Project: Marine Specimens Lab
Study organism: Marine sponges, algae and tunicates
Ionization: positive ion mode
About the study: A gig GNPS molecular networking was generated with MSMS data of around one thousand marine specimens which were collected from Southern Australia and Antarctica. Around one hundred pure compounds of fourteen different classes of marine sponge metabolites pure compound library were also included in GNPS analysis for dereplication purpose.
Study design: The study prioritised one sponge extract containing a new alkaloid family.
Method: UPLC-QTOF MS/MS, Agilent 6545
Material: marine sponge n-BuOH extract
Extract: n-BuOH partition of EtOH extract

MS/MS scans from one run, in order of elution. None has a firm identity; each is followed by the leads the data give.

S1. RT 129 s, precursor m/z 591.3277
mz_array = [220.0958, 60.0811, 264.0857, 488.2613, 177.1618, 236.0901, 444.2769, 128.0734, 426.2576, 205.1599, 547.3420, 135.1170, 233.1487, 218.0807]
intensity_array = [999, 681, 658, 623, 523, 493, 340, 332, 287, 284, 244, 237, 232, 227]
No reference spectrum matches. No formula scored well. Mass differences fit CO2 to 547.3420. By mass alone: 135.1170 C10H15+, 60.0811 C3H10N+.

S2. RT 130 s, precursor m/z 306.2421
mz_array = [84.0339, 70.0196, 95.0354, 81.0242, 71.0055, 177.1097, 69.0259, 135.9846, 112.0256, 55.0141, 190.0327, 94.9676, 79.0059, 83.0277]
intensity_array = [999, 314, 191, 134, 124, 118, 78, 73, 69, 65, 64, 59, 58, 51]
Tentative composition C19H32NO2+. Some main peaks are unassigned, so the spectrum may be mixed.

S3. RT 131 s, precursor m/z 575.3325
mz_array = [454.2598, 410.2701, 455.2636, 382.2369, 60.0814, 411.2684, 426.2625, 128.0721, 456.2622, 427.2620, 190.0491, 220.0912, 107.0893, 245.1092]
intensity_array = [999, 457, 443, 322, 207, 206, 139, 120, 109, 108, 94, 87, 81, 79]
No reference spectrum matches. No formula scored well. By mass alone: 60.0814 C3H10N+.

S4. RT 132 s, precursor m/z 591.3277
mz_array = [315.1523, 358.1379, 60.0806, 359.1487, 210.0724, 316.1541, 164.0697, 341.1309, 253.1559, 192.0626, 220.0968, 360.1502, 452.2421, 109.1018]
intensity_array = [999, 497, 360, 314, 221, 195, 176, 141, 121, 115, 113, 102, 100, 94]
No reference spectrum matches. No formula scored well. By mass alone: 109.1018 C8H13+, 60.0806 C3H10N+.

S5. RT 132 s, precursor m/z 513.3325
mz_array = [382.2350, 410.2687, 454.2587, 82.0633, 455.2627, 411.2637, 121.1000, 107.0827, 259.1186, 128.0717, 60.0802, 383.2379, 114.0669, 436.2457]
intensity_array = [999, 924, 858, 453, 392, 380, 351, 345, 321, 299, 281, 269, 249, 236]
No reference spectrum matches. Tentative formulas, best first: C30H45N2O5+ (94% of fragment height). Mass differences fit C3H9N to 454.2587. By mass alone: 128.0717 C6H10NO2+, 60.0802 C3H10N+.

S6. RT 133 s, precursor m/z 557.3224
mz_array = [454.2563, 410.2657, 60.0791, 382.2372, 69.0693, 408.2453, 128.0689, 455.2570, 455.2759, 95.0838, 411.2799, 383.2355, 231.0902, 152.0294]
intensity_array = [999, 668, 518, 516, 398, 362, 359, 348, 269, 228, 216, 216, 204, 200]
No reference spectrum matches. No formula scored well. By mass alone: 69.0693 C5H9+.

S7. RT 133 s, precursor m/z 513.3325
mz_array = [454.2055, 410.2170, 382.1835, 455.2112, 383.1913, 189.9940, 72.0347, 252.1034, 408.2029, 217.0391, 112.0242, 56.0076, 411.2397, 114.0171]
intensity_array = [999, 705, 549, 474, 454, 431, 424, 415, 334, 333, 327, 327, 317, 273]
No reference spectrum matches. No formula scored well. By mass alone: 114.0171 C4H4NO3+.

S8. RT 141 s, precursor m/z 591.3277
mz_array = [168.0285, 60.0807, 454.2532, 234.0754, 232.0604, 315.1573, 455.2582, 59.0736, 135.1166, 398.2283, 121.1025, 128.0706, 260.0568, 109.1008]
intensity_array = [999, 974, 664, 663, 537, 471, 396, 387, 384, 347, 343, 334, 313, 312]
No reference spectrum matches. No formula scored well. By mass alone: 135.1166 C10H15+, 121.1025 C9H13+, 60.0807 C3H10N+.

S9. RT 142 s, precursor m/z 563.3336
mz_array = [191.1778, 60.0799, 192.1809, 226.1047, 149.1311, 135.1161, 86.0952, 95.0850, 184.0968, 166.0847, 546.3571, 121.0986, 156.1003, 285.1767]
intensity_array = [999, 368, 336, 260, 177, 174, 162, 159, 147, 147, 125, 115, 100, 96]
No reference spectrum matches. No formula scored well. By mass alone: 86.0952 C5H12N+, 60.0799 C3H10N+.

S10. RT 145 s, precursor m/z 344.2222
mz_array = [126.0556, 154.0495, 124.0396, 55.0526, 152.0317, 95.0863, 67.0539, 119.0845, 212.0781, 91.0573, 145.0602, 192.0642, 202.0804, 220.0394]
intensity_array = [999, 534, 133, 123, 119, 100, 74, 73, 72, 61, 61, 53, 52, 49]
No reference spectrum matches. Tentative formulas, best first: C21H30NO3+ (63% of fragment height). If right, neutral C21H29NO3, [M+H]+. Under C21H30NO3+: assigned ions: 192.0642 C10H10NO3+, 154.0495 C7H8NO3+, 126.0556 C6H8NO2+, 124.0396 C6H6NO2+, 119.0845 C9H11+, 95.0863 C7H11+, 67.0539 C5H7+.

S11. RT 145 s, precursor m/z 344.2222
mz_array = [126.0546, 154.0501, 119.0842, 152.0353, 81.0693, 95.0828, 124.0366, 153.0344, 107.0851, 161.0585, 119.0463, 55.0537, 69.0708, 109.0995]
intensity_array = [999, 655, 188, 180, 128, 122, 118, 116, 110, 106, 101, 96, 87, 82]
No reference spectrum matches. No formula scored well. By mass alone: 69.0708 C5H9+, 55.0537 C4H7+.

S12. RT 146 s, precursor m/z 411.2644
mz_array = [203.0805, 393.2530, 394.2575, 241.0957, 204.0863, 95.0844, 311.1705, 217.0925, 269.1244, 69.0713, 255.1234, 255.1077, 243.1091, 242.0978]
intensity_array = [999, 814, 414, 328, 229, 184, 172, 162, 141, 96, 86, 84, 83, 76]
Tentative composition C25H35N2O3+.
Peaks:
- m/z 95.0844 C7H11+
- m/z 203.0805 C11H11N2O2+
- m/z 241.0957 C14H13N2O2+ (C11H22O lost)
- m/z 393.2530 C25H33N2O2+ (H2O lost)

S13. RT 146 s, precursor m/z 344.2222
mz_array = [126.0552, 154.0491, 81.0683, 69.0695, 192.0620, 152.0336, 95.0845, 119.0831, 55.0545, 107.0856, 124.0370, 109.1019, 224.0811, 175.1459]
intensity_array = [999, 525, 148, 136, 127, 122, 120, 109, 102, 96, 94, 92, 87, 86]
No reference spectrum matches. Tentative formulas, best first: C21H30NO3+ (64% of fragment height). If right, neutral C21H29NO3, [M+H]+. Under C21H30NO3+: main product ions: 154.0491 C7H8NO3+, 152.0336 C7H6NO3+, 126.0552 C6H8NO2+, 109.1019 C8H13+, 107.0856 C8H11+, 95.0845 C7H11+, 81.0683 C6H9+, 69.0695 C5H9+, 55.0545 C4H7+.

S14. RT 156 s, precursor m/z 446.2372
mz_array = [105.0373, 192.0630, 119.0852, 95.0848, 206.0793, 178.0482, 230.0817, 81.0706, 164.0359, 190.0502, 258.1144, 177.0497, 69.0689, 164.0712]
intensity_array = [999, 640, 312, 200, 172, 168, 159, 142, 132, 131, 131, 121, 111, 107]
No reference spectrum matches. No formula scored well. By mass alone: 81.0706 C6H9+, 69.0689 C5H9+.

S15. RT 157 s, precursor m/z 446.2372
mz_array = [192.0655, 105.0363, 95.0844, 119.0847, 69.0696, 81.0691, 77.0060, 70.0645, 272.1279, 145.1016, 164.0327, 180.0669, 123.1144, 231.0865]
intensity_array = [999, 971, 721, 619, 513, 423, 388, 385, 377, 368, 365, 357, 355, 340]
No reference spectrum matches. Tentative formulas, best first: C22H40NO4S2+ (95% of fragment height). By mass alone: 145.1016 C11H13+, 70.0645 C4H8N+, 69.0696 C5H9+.

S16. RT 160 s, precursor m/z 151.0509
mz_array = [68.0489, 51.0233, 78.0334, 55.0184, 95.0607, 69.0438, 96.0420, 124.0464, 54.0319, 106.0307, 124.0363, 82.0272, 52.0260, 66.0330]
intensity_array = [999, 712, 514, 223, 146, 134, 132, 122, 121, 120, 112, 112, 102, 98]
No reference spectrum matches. Tentative formulas, best first: C7H7N2O2+ (65% of fragment height). Mass differences fit CH3NO to 106.0307. By mass alone: 95.0607 C5H7N2+, 69.0438 C3H5N2+, 55.0184 C3H3O+, 51.0233 C4H3+.

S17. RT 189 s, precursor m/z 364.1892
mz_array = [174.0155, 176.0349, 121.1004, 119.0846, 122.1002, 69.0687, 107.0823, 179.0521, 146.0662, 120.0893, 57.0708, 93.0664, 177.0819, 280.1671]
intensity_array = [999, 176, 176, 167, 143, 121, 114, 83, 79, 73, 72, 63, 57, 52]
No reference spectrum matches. Tentative formulas, best first: C15H30N3O5S+ (78% of fragment height). By mass alone: 69.0687 C5H9+, 57.0708 C4H9+.

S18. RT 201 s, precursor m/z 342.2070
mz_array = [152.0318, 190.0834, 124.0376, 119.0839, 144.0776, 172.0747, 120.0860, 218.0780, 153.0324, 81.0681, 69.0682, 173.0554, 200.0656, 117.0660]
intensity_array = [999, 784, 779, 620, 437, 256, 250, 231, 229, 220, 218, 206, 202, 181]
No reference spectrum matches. No formula scored well.

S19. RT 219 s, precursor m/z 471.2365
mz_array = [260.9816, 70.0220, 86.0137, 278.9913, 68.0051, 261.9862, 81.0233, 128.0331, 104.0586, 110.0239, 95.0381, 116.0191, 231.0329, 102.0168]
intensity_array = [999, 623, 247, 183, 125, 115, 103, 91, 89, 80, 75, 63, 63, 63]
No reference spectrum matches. No formula scored well. By mass alone: 110.0239 C5H4NO2+.

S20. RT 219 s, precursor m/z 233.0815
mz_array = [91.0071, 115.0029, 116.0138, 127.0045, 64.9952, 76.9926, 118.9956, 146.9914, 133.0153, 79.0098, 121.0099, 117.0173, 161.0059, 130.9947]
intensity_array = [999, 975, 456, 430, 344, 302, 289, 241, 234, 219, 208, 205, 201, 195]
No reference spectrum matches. No formula scored well. By mass alone: 115.0029 C4H3O4+.

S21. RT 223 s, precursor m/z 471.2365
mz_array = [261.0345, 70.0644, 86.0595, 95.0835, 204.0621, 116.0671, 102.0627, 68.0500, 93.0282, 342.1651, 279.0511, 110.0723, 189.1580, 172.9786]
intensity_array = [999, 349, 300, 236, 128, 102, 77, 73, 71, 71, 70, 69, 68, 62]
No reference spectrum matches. No formula scored well. By mass alone: 86.0595 C4H8NO+, 70.0644 C4H8N+, 68.0500 C4H6N+.

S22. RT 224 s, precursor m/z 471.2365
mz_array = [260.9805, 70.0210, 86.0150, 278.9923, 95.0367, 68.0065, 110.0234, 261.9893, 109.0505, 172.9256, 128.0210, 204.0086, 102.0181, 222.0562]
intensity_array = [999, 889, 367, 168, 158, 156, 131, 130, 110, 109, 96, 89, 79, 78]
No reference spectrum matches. No formula scored well. By mass alone: 110.0234 C5H4NO2+, 102.0181 C3H4NO3+.

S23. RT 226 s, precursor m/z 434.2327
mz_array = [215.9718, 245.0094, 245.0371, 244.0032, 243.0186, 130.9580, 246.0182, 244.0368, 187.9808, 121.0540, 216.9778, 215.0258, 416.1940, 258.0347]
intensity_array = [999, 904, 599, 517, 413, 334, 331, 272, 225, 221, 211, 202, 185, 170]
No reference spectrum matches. No formula scored well.

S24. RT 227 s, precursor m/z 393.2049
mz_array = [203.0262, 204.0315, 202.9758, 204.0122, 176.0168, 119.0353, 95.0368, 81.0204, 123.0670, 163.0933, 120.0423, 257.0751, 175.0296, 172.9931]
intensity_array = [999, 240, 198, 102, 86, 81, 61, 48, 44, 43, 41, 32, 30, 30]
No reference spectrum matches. Tentative formulas, best first: C17H33N2O6S+ (93% of fragment height).

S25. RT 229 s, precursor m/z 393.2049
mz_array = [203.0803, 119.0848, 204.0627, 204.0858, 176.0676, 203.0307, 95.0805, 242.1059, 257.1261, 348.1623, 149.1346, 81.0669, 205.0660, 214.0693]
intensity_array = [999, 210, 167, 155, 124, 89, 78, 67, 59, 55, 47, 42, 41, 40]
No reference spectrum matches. Tentative formulas, best first: C17H33N2O6S+ (82% of fragment height).

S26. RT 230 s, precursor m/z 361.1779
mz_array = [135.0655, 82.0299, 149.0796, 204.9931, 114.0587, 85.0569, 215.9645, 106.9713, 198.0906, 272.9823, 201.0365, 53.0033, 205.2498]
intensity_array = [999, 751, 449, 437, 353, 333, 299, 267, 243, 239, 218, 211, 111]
Tentative composition C22H26NaO3+. Another ion of the same compound would help confirm this. Some main peaks are unassigned, so the spectrum may be mixed.

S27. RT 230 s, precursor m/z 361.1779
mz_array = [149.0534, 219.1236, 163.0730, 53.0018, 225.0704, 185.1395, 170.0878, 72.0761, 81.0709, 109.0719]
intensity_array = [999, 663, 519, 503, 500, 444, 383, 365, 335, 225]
Tentative composition C22H26NaO3+. Another ion of the same compound would help confirm this. Some main peaks are unassigned, so the spectrum may be mixed.

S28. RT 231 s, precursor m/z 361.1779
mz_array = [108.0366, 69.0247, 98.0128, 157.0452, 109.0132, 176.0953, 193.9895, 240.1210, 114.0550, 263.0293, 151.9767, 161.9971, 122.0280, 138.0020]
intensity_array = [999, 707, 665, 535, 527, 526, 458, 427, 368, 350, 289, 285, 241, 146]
Tentative composition C22H26NaO3+. Another ion of the same compound would help confirm this. Some main peaks are unassigned, so the spectrum may be mixed.

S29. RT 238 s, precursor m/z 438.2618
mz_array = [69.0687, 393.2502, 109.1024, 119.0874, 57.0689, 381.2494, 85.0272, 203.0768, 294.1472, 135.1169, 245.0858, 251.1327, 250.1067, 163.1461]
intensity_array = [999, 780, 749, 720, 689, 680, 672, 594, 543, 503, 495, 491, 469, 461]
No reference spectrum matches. No formula scored well. By mass alone: 135.1169 C10H15+, 109.1024 C8H13+, 69.0687 C5H9+, 57.0689 C4H9+.
